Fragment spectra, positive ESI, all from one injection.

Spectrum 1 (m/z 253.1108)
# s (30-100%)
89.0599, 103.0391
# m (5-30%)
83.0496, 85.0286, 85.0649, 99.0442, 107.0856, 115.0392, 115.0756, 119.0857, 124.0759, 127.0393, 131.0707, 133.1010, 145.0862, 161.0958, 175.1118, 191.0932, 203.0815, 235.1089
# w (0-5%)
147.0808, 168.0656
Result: Small ions: 161.0958 C11H13O+, 145.0862 C7H13O3+, 133.1010 C10H13+, 131.0707 C6H11O3+, 124.0759 C7H10NO+, 119.0857 C9H11+, 115.0756 C6H11O2+, 107.0856 C8H11+, 103.0391 C4H7O3+, 89.0599 C4H9O2+, 85.0649 C5H9O+, 83.0496 C5H7O+. No formula scored well. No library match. RT = 57 s

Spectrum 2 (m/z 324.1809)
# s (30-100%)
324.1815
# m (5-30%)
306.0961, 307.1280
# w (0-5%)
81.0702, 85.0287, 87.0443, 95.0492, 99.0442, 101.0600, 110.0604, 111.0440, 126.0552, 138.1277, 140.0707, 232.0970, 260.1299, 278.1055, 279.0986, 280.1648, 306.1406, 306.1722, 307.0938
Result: Ion formula probably C17H26NO5+. This scan alone may not settle the call. Estimated probability 0.89. RT = 63 s.
Fragment ions: 81.0702 = C6H9+ | 85.0287 = C4H5O2+ | 87.0443 = C4H7O2+ | 95.0492 = C6H7O+ | 99.0442 = C5H7O2+ | 101.0600 = C5H9O2+ | 111.0440 = C6H7O2+ | 324.1815 = C17H26NO5+ precursor

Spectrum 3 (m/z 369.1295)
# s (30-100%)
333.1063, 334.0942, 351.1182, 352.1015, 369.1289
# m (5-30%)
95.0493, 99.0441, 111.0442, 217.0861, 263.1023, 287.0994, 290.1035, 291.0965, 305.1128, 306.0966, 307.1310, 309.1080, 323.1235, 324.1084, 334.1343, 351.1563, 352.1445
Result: Ion C16H21N2O8+, likely [M+H]+ of C16H20N2O8; structure open. This scan alone may not settle the call. Estimated probability 0.81. RT = 71 s.
Fragment ions: 95.0493 = C6H7O+ | 99.0441 = C5H7O2+ | 111.0442 = C6H7O2+ | 217.0861 = C13H13O3+ (loss of C3H8N2O5) | 263.1023 = C13H15N2O4+ (loss of C3H6O4) | 287.0994 = C12H17NO7+• | 290.1035 = C15H16NO5+ (loss of CH5NO3) | 305.1128 = C15H17N2O5+ (loss of CH2O2 + H2O) | 306.0966 = C15H16NO6+ (loss of CH5NO2) | 309.1080 = C14H17N2O6+ (loss of C2H4O2) | 323.1235 = C15H19N2O6+ (loss of CH2O2) | 324.1084 = C15H18NO7+ (loss of CH3NO) | 351.1182 = C16H19N2O7+ (loss of H2O) | 369.1289 = C16H21N2O8+ precursor

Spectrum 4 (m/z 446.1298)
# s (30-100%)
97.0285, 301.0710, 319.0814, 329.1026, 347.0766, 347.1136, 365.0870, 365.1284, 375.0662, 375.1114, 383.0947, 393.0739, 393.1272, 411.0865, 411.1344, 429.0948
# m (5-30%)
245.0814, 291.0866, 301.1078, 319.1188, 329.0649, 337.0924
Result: Ion formula probably C18H24NO12+. Estimated probability 0.64. RT = 74 s.
Fragment ions: 97.0285 = C5H5O2+ | 245.0814 = C14H13O4+ | 291.0866 = C15H15O6+ (loss of C3H9NO6) | 301.0710 = C16H13O6+ (loss of C2H11NO6) | 301.1078 = C17H17O5+ (loss of CH7NO7) | 319.0814 = C16H15O7+ (loss of C2H9NO5) | 319.1188 = C17H19O6+ (loss of CH5NO6) | 329.0649 = C17H13O7+ (loss of CH11NO5) | 337.0924 = C16H17O8+ (loss of C2H7NO4) | 347.0766 = C17H15O8+ (loss of CH9NO4) | 365.0870 = C17H17O9+ (loss of CH7NO3) | 393.1272 = C15H23NO11+•

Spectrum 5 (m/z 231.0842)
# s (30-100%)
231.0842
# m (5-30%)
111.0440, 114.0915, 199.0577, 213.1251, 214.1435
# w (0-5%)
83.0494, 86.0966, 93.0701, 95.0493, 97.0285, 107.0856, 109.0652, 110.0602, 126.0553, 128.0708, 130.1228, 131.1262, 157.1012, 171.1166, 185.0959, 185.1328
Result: Precursor loses CH4O to 199.0577. Small ions: 171.1166 C13H15+, 157.1012 C12H13+, 128.0708 C6H10NO2+, 126.0553 C6H8NO2+, 110.0602 C6H8NO+, 107.0856 C8H11+, 95.0493 C6H7O+, 93.0701 C7H9+. No formula scored well. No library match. RT = 55 s

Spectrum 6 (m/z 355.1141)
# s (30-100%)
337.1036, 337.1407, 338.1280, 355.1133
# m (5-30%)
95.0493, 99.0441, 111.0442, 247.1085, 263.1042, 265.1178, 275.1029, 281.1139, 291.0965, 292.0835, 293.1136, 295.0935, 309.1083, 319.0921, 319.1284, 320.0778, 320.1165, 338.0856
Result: Ion C15H19N2O8+, likely [M+H]+ of C15H18N2O8; structure open. Estimated probability 0.85. RT = 60 s.
Fragment ions: 95.0493 = C6H7O+ | 99.0441 = C5H7O2+ | 111.0442 = C6H7O2+ | 247.1085 = C13H15N2O3+ (loss of C2H4O5) | 265.1178 = C13H17N2O4+ (loss of C2H2O4) | 275.1029 = C14H15N2O4+ (loss of CH4O4) | 281.1139 = C13H17N2O5+ (loss of C2H2O3) | 293.1136 = C14H17N2O5+ (loss of CH2O3) | 295.0935 = C13H15N2O6+ (loss of C2H4O2) | 309.1083 = C14H17N2O6+ (loss of CH2O2) | 319.0921 = C15H15N2O6+ (loss of 2 H2O) | 320.0778 = C15H14NO7+ (loss of H2O + NH3) | 337.1036 = C15H17N2O7+ (loss of H2O) | 355.1133 = C15H19N2O8+ precursor

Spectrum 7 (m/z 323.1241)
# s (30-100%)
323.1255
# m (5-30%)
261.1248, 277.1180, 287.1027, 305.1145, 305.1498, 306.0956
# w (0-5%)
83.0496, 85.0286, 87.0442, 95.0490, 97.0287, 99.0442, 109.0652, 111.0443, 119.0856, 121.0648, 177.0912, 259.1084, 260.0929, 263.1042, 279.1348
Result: Composition C15H19N2O6+; not identified further. This scan alone may not settle the call. Estimated probability 0.96. RT = 65 s.
Fragment ions: 83.0496 = C5H7O+ | 85.0286 = C4H5O2+ | 87.0442 = C4H7O2+ | 95.0490 = C6H7O+ | 97.0287 = C5H5O2+ | 99.0442 = C5H7O2+ | 109.0652 = C7H9O+ | 111.0443 = C6H7O2+ | 119.0856 = C9H11+ | 121.0648 = C8H9O+ | 177.0912 = C11H13O2+ (loss of C4H6N2O4) | 259.1084 = C14H15N2O3+ (loss of CH2O2 + H2O) | 260.0929 = C14H14NO4+ (loss of CH5NO2) | 277.1180 = C14H17N2O4+ (loss of CH2O2) | 279.1348 = C14H19N2O4+ (loss of CO2) | 287.1027 = C15H15N2O4+ (loss of 2 H2O) | 323.1255 = C15H19N2O6+ precursor

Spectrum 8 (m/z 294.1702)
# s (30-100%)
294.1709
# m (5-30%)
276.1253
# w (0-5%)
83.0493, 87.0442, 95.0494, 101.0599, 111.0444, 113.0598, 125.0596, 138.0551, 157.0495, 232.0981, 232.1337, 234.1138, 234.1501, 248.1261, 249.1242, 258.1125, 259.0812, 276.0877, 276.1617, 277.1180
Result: Ion formula probably C16H24NO4+. RT = 69 s

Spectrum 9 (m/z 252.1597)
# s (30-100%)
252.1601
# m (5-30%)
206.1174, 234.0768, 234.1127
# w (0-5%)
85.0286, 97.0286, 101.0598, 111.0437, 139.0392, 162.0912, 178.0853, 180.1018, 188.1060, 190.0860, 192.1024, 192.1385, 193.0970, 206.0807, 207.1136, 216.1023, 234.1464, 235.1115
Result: Ion formula probably C14H22NO3+. RT = 69 s

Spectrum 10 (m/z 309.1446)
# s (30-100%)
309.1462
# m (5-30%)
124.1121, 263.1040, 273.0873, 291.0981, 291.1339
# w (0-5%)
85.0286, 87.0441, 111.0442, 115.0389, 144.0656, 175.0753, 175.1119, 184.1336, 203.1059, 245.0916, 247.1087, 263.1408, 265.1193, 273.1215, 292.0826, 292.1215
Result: Composition C15H21N2O5+; not identified further. This scan alone may not settle the call. Estimated probability 0.96. RT = 72 s.
Fragment ions: 85.0286 = C4H5O2+ | 87.0441 = C4H7O2+ | 111.0442 = C6H7O2+ (loss of C9H14N2O3) | 115.0389 = C5H7O3+ (loss of C10H14N2O2) | 124.1121 = C8H14N+ (loss of C7H7NO5) | 144.0656 = C6H10NO3+ (loss of C9H11NO2) | 175.0753 = C11H11O2+ (loss of C4H10N2O3) | 175.1119 = C12H15O+ (loss of C3H6N2O4) | 184.1336 = C10H18NO2+ (loss of C5H3NO3) | 203.1059 = C13H15O2+ (loss of C2H6N2O3) | 245.0916 = C13H13N2O3+ (loss of C2H8O2) | 247.1087 = C13H15N2O3+ (loss of C2H6O2) | 265.1193 = C13H17N2O4+ (loss of C2H4O) | 291.1339 = C15H19N2O4+ (loss of H2O) | 309.1462 = C15H21N2O5+ precursor

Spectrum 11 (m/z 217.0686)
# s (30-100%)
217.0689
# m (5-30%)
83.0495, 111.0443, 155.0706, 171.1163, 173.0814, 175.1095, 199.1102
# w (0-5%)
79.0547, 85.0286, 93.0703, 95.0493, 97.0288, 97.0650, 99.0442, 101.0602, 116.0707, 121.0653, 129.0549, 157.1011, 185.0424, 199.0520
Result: Ion C7H14NaO6+, likely [M+Na]+ of C7H14O6; structure open. RT = 54 s

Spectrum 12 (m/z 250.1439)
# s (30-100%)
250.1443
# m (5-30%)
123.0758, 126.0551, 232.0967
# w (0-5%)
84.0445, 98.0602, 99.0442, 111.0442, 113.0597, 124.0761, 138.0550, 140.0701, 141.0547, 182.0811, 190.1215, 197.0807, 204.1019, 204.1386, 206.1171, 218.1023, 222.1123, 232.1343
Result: Ion formula probably C14H20NO3+. Estimated probability 0.90. RT = 76 s.
Fragment ions: 84.0445 = C4H6NO+ (loss of C10H14O2) | 98.0602 = C5H8NO+ (loss of C9H12O2) | 99.0442 = C5H7O2+ (loss of C9H13NO) | 111.0442 = C6H7O2+ (loss of C8H13NO) | 113.0597 = C6H9O2+ (loss of C8H11NO) | 124.0761 = C7H10NO+ (loss of C7H10O2) | 126.0551 = C6H8NO2+ (loss of C8H12O) | 138.0550 = C7H8NO2+ (loss of C7H12O) | 140.0701 = C7H10NO2+ (loss of C7H10O) | 141.0547 = C7H9O3+ (loss of C7H11N) | 182.0811 = C9H12NO3+ (loss of C5H8) | 204.1019 = C12H14NO2+ (loss of C2H6O) | 204.1386 = C13H18NO+ (loss of CH2O2) | 206.1171 = C12H16NO2+ (loss of C2H4O) | 222.1123 = C12H16NO3+ (loss of C2H4) | 232.1343 = C14H18NO2+ (loss of H2O) | 250.1443 = C14H20NO3+ precursor

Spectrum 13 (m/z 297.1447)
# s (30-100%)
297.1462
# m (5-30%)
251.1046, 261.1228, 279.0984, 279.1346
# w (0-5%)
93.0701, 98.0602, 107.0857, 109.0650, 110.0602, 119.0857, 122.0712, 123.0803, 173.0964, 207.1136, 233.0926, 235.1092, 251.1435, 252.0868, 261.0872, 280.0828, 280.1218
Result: Ion formula probably C14H21N2O5+. Estimated probability 0.76. RT = 64 s.
Fragment ions: 93.0701 = C7H9+ | 98.0602 = C5H8NO+ (loss of C9H13NO4) | 107.0857 = C8H11+ (loss of C6H10N2O5) | 109.0650 = C7H9O+ (loss of C7H12N2O4) | 110.0602 = C6H8NO+ (loss of C8H13NO4) | 119.0857 = C9H11+ (loss of C5H10N2O5) | 123.0803 = C8H11O+ (loss of C6H10N2O4) | 173.0964 = C12H13O+ (loss of C2H8N2O4) | 207.1136 = C11H15N2O2+ (loss of C3H6O3) | 233.0926 = C12H13N2O3+ (loss of C2H8O2) | 252.0868 = C12H14NO5+ (loss of C2H7N) | 261.1228 = C14H17N2O3+ (loss of 2 H2O) | 279.1346 = C14H19N2O4+ (loss of H2O) | 297.1462 = C14H21N2O5+ precursor

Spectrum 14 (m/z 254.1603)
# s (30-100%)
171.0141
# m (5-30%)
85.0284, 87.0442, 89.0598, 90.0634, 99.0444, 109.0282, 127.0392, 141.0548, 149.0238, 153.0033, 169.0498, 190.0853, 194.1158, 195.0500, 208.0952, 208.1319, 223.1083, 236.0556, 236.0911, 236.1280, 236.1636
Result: Ion formula probably C10H24NO6+. This scan alone may not settle the call. RT = 57 s

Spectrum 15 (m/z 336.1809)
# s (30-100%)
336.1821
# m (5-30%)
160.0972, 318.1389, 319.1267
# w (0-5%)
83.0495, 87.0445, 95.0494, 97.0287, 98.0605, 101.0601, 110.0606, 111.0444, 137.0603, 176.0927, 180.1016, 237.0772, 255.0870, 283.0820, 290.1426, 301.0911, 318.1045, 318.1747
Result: Ion formula probably C18H26NO5+. This scan alone may not settle the call. Estimated probability 0.83. RT = 64 s.
Fragment ions: 83.0495 = C5H7O+ | 87.0445 = C4H7O2+ | 95.0494 = C6H7O+ | 97.0287 = C5H5O2+ | 98.0605 = C5H8NO+ | 101.0601 = C5H9O2+ | 110.0606 = C6H8NO+ | 111.0444 = C6H7O2+ | 137.0603 = C8H9O2+ (loss of C10H17NO3) | 160.0972 = C7H14NO3+ (loss of C11H12O2) | 176.0927 = C7H14NO4+ (loss of C11H12O) | 180.1016 = C10H14NO2+ (loss of C8H12O3) | 336.1821 = C18H26NO5+ precursor

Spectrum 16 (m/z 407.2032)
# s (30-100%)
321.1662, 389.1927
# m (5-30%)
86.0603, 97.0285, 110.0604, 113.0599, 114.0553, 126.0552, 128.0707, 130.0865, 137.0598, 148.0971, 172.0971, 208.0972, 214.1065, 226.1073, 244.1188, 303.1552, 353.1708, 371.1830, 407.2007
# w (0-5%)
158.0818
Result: Precursor loses H2O to 389.1927. Formula candidates: C17H31N2O9+, score 0.71. The first would be C17H30N2O9 as [M+H]+. Under C17H31N2O9+: peaks explained: 389.1927 C17H29N2O8+, 353.1708 C17H25N2O6+, 321.1662 C13H25N2O7+, 303.1552 C13H23N2O6+, 244.1188 C11H18NO5+, 226.1073 C11H16NO4+, 208.0972 C11H14NO3+, 172.0971 C8H14NO3+, 158.0818 C7H12NO3+, 148.0971 C6H14NO3+, 137.0598 C8H9O2+, 130.0865 C6H12NO2+, 128.0707 C6H10NO2+, 126.0552 C6H8NO2+, 114.0553 C5H8NO2+, 113.0599 C6H9O2+, 110.0604 C6H8NO+, 97.0285 C5H5O2+, 86.0603 C4H8NO+. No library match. RT = 55 s

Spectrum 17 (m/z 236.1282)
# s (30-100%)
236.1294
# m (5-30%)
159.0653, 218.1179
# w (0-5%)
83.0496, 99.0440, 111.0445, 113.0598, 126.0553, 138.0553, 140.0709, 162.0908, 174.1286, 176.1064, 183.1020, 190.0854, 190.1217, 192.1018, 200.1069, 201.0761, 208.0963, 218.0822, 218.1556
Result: Ion C13H18NO3+, likely [M+H]+ of C13H17NO3; structure open. Estimated probability 0.88. RT = 75 s.
Fragment ions: 83.0496 = C5H7O+ (loss of C8H11NO2) | 99.0440 = C5H7O2+ (loss of C8H11NO) | 111.0445 = C6H7O2+ (loss of C7H11NO) | 113.0598 = C6H9O2+ (loss of C7H9NO) | 126.0553 = C6H8NO2+ (loss of C7H10O) | 138.0553 = C7H8NO2+ (loss of C6H10O) | 140.0709 = C7H10NO2+ (loss of C6H8O) | 162.0908 = C10H12NO+ (loss of C3H6O2) | 174.1286 = C12H16N+ (loss of CH2O3) | 176.1064 = C11H14NO+ (loss of C2H4O2) | 183.1020 = C10H15O3+ (loss of C3H3N) | 192.1018 = C11H14NO2+ (loss of C2H4O) | 200.1069 = C13H14NO+ (loss of 2 H2O) | 208.0963 = C11H14NO3+ (loss of C2H4) | 218.1179 = C13H16NO2+ (loss of H2O) | 236.1294 = C13H18NO3+ precursor

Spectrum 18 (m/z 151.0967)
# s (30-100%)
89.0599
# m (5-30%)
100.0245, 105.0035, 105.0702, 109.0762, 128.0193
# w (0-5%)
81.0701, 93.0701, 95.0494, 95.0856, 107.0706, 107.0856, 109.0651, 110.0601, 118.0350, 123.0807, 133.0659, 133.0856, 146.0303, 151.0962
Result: Likely Triethylene glycol, OCCOCCOCCO (C6H14O4, [M+H]+). Likely class: Organooxygen compounds. Estimated probability 0.80. RT = 67 s.
Fragment ions: 89.0599 = C4H9O2+ (*CCOCCO) | 151.0962 = C6H15O4+ precursor
Possible structures for C6H14O4 [M+H]+ (probability): 0.80 Triethylene glycol, OCCOCCOCCO | 0.20 not listed

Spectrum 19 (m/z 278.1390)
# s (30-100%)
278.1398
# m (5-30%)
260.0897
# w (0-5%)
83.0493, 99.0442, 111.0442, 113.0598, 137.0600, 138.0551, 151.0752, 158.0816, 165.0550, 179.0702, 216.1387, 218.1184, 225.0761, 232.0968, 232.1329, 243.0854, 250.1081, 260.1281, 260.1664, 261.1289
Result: Composition C15H20NO4+; not identified further. Estimated probability 1.00. RT = 66 s.
Fragment ions: 83.0493 = C5H7O+ (loss of C10H13NO3) | 99.0442 = C5H7O2+ (loss of C10H13NO2) | 111.0442 = C6H7O2+ (loss of C9H13NO2) | 113.0598 = C6H9O2+ (loss of C9H11NO2) | 137.0600 = C8H9O2+ (loss of C7H11NO2) | 138.0551 = C7H8NO2+ (loss of C8H12O2) | 151.0752 = C9H11O2+ (loss of C6H9NO2) | 158.0816 = C7H12NO3+ (loss of C8H8O) | 165.0550 = C9H9O3+ (loss of C6H11NO) | 179.0702 = C10H11O3+ (loss of C5H9NO) | 216.1387 = C14H18NO+ (loss of CH2O3) | 218.1184 = C13H16NO2+ (loss of C2H4O2) | 232.0968 = C13H14NO3+ (loss of C2H6O) | 232.1329 = C14H18NO2+ (loss of CH2O2) | 250.1081 = C13H16NO4+ (loss of C2H4) | 260.1281 = C15H18NO3+ (loss of H2O) | 278.1398 = C15H20NO4+ precursor

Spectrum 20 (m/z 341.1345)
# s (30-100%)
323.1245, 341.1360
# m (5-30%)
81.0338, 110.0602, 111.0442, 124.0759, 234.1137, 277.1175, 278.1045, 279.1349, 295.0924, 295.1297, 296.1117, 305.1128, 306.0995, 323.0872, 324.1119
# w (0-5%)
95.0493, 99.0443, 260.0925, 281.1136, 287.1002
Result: Ion C15H21N2O7+, likely [M+H]+ of C15H20N2O7; structure open. Likely class: Carboxylic acids and derivatives. Estimated probability 0.87. RT = 64 s.
Fragment ions: 81.0338 = C5H5O+ | 95.0493 = C6H7O+ | 99.0443 = C5H7O2+ | 110.0602 = C6H8NO+ | 111.0442 = C6H7O2+ | 124.0759 = C7H10NO+ | 260.0925 = C14H14NO4+ (loss of CH7NO3) | 279.1349 = C14H19N2O4+ (loss of CH2O3) | 281.1136 = C13H17N2O5+ (loss of C2H4O2) | 287.1002 = C12H17NO7+• | 295.0924 = C13H15N2O6+ (loss of C2H6O) | 295.1297 = C14H19N2O5+ (loss of CH2O2) | 305.1128 = C15H17N2O5+ (loss of 2 H2O) | 323.1245 = C15H19N2O6+ (loss of H2O) | 341.1360 = C15H21N2O7+ precursor

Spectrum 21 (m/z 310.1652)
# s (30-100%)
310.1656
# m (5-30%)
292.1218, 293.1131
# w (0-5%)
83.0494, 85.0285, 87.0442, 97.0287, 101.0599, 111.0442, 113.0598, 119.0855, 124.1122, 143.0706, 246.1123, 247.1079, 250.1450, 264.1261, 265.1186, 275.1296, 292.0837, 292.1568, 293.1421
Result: Composition C16H24NO5+; not identified further. This ion alone may not settle the call. RT = 70 s

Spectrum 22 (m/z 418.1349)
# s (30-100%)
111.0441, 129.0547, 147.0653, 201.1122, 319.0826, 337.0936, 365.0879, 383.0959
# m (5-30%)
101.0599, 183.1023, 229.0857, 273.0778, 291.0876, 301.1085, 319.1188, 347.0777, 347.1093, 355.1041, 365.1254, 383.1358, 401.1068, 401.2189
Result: Ion C17H24NO11+, likely [M+NH4]+ of C17H20O11; structure open. Estimated probability 0.90. RT = 75 s.
Fragment ions: 101.0599 = C5H9O2+ | 111.0441 = C6H7O2+ | 129.0547 = C6H9O3+ | 147.0653 = C6H11O4+ | 183.1023 = C10H15O3+ | 201.1122 = C10H17O4+ | 229.0857 = C14H13O3+ (loss of C3H11NO8) | 365.0879 = C17H17O9+ (loss of 2 H2O + NH3)

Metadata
Source given for the study: environmental samples
MS platform: Q Exactive
Study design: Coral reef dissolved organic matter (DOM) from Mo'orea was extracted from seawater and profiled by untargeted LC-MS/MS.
Setting: coral reef, Mo'orea
Method: Q Exactive LC-MS/MS, PPL extract
Material: seawater DOM (PPL extract)
Dataset: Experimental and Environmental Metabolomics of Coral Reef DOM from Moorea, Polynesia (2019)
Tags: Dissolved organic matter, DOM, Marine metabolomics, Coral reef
